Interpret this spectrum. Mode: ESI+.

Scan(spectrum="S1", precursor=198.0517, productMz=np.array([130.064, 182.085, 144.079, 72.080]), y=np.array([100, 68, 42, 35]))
The ion is C10H9NNaO2+. Another ion of the same compound would help confirm this. Observed at 295 s.

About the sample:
Organism: Burkholderia
Acquired on: impact
Medium: LB
Time: 48 h
Strain: Burkholderia dolosa AU1058
Extract: ethyl acetate
Study: Burkholderia trimethoprim LB
Keywords: Burkholderia, Trimethoprim
